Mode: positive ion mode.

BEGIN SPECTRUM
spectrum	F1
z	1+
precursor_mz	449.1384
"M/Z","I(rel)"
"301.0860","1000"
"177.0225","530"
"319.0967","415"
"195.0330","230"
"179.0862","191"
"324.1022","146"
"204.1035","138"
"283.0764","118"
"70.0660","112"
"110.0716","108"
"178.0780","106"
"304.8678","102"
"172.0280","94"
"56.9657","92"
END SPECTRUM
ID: Fragments with one fitting formula: 110.0716 C5H8N3+. Retention time: 4.8 min. Energy setting: 55.

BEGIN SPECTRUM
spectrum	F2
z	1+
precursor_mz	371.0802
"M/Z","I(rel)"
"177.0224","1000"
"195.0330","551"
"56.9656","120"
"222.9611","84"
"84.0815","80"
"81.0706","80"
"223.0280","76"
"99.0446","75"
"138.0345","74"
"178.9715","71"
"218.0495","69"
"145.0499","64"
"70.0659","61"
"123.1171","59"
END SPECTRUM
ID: Fragments with one fitting formula: 123.1171 C9H15+, 99.0446 C5H7O2+, 84.0815 C5H10N+, 81.0706 C6H9+, 70.0659 C4H8N+. Retention time: 4.8 min. Energy setting: 55.

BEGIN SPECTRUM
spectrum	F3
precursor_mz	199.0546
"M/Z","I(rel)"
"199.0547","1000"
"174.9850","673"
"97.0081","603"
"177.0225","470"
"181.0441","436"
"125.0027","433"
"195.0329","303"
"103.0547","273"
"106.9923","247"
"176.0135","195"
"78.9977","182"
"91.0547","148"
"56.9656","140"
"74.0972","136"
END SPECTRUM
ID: Neutral losses: H2O to 181.0441. Fragments with one fitting formula: 103.0547 C8H7+, 91.0547 C7H7+. Often a marker: 91.0547 (benzyl or tropylium); isomers are possible. The spectrum may be mixed. Retention time: 4.8 min. Energy setting: 55.

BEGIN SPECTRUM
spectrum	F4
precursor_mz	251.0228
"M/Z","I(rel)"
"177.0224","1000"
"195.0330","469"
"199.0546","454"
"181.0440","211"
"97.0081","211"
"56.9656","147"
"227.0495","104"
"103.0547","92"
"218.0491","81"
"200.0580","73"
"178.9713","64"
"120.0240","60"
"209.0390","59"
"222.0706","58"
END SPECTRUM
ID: Neutral losses: C2H2O3 to 177.0224. Fragments with one fitting formula: 103.0547 C8H7+. Retention time: 4.8 min. Energy setting: 55.

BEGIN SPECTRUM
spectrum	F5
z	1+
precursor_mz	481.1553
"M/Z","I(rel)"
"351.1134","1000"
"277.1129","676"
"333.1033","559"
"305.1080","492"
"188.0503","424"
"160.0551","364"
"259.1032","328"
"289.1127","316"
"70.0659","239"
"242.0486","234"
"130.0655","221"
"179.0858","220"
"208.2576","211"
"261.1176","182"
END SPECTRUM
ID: Fragments with one fitting formula: 130.0655 C9H8N+, 70.0659 C4H8N+. Often a marker: 130.0655 (indole methylene), 70.0659 (proline immonium); isomers are possible. Retention time: 4.7 min. Energy setting: 55.

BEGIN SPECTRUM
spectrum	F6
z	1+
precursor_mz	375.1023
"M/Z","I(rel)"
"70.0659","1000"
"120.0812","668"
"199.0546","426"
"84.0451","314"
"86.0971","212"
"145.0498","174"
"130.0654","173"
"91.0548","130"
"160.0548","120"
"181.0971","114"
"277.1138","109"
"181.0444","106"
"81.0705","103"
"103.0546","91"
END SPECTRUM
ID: Fragments with one fitting formula: 130.0654 C9H8N+, 120.0812 C8H10N+, 103.0546 C8H7+, 91.0548 C7H7+, 86.0971 C5H12N+, 84.0451 C4H6NO+, 81.0705 C6H9+, 70.0659 C4H8N+. Often a marker: 130.0654 (indole methylene), 120.0812 (phenylalanine immonium), 86.0971 (leucine or isoleucine immonium); isomers are possible. Retention time: 4.7 min. Energy setting: 55.

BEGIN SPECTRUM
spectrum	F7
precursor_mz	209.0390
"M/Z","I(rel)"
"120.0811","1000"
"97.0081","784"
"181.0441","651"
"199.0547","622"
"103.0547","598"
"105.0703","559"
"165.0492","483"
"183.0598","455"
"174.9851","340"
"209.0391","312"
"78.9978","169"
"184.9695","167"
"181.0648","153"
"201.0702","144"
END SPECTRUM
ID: Neutral losses: CO to 181.0441, CO2 to 165.0492. Fragments with one fitting formula: 105.0703 C8H9+, 103.0547 C8H7+. Retention time: 4.8 min. Energy setting: 55.

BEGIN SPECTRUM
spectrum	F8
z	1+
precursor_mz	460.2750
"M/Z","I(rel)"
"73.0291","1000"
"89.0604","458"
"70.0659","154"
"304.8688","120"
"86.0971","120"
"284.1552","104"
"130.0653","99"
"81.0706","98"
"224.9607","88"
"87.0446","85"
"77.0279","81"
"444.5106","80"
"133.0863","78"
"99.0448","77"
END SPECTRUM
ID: Ion formula probably C19H42NO11+. (p = 0.51). Retention time: 4.7 min. Energy setting: 55.
Peak assignments: 73.0291 C3H5O2+ | 81.0706 C6H9+ | 87.0446 C4H7O2+ | 89.0604 C4H9O2+ | 99.0448 C5H7O2+ | 133.0863 C6H13O3+
Possible structures for C19H38O11 [M+NH4]+ (probability): O=C(O)CCOCCOCCOCCOCCOCCOCCOCCOCCO: 44% | not listed: 56%

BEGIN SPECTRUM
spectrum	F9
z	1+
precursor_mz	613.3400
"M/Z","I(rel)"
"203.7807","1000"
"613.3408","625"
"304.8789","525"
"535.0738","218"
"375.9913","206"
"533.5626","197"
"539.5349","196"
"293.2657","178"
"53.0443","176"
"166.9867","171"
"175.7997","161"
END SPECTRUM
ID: Ion formula probably C26H54NaO14+. Another ion of the same compound would help confirm this. Much of the strong signal is not assigned to this ion. Retention time: 4.7 min. Energy setting: 55.

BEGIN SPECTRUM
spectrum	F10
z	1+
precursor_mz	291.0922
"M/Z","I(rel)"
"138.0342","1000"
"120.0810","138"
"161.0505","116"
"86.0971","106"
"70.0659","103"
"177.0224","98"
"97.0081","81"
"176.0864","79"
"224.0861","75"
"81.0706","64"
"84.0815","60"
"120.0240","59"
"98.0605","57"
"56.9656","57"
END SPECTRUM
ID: Fragments with one fitting formula: 120.0810 C8H10N+, 98.0605 C5H8NO+, 86.0971 C5H12N+, 84.0815 C5H10N+, 81.0706 C6H9+. Retention time: 4.8 min. Energy setting: 55.

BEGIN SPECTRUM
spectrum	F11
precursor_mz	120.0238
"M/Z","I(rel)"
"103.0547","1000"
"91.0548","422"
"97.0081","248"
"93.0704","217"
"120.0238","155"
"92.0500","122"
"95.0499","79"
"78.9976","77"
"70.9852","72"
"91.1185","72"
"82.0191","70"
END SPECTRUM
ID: Not annotated. Retention time: 4.7 min. Energy setting: 55.

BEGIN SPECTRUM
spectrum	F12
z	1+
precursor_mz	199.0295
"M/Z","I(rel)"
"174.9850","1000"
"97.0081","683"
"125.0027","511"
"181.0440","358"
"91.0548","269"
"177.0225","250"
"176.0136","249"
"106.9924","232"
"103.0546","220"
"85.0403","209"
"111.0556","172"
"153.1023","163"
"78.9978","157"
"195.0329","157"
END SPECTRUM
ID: Fragments with one fitting formula: 111.0556 C5H7N2O+, 85.0403 C3H5N2O+. Retention time: 4.7 min. Energy setting: 55.

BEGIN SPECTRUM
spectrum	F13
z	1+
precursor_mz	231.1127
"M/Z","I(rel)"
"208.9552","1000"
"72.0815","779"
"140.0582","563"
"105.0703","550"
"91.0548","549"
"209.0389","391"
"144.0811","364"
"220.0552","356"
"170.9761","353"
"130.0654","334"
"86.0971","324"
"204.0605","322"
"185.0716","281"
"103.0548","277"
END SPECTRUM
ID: The ion is C13H15N2O2+. Another ion of the same compound would help confirm this. (p = 0.95). Retention time: 4.8 min. Energy setting: 55.
Peak assignments: 72.0815 C4H10N+ | 91.0548 C7H7+ | 103.0548 C8H7+ | 105.0703 C8H9+ | 130.0654 C9H8N+ | 140.0582 C6H8N2O2+• | 144.0811 C10H10N+ | 185.0716 C11H9N2O+

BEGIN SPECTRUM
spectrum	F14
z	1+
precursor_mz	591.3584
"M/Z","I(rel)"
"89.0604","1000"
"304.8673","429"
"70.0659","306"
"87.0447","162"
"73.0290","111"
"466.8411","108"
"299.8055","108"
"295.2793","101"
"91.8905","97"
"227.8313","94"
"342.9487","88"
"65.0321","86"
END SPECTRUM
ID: Fragments with one fitting formula: 89.0604 C4H9O2+, 87.0447 C4H7O2+, 73.0290 C3H5O2+, 70.0659 C4H8N+. Often a marker: 89.0604 (polyethylene glycol unit), 70.0659 (proline immonium); isomers are possible. Retention time: 4.7 min. Energy setting: 55.

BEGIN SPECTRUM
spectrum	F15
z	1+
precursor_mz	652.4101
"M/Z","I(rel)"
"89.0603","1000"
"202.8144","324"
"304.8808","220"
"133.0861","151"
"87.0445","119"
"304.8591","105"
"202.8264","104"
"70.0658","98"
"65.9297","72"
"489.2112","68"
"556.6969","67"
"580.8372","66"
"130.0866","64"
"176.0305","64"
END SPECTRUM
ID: [M+NH4]+ of C28H58O15; probably HO-PEG14-OH, OCCOCCOCCOCCOCCOCCOCCOCCOCCOCCOCCOCCOCCOCCO or a near isomer. A better scan would help confirm this. (p = 0.71). Retention time: 4.8 min. Energy setting: 55.
Peak assignments: 87.0445 C4H7O2+ | 89.0603 C4H9O2+ | 133.0861 C6H13O3+
Possible structures for C28H58O15 [M+NH4]+ (probability): HO-PEG14-OH, OCCOCCOCCOCCOCCOCCOCCOCCOCCOCCOCCOCCOCCOCCO: 38% | not listed: 62%

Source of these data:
Sample origin: Bacteroides fragilis
Mass spectrometer: Thermo Q-Exactive HF
Time: 24 h
Strain: ATCC 25285
Treatment: 13C-labelled inulin tracer
Material: microbial cells
Method: Fmoc-derivatization-LC-HRMS
Study: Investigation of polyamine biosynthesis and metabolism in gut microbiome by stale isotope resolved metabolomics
